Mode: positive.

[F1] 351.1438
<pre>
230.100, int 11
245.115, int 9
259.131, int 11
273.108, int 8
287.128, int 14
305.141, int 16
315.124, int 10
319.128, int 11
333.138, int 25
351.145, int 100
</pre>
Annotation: Neutral losses: CH2O2 + H2O to 287.128. Retention time: 4.1 min.

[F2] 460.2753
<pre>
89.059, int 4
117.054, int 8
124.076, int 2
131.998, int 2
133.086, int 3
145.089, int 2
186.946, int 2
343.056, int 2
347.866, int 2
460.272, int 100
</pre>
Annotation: Ion formula probably C19H42NO11+. Retention time: 4.1 min.

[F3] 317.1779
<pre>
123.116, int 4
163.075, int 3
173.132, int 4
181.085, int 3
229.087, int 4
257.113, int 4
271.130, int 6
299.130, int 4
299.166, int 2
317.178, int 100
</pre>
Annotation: Neutral losses: H2O to 299.166. Fragments with one fitting formula: 173.132 C13H17+, 123.116 C9H15+. Retention time: 4.2 min.

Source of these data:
Source given for the study: environmental samples
Acquired on: LTQ Orbitrap Elite
Study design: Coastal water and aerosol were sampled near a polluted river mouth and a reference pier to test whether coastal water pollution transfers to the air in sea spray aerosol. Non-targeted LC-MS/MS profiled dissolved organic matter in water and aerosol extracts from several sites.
Latitude and longitude as deposited: 32.87 N, 117.26 W
Material: seawater or river water
Setting: pier ocean water
Method: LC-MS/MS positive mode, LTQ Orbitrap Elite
Extract: PPL solid-phase extraction
Project: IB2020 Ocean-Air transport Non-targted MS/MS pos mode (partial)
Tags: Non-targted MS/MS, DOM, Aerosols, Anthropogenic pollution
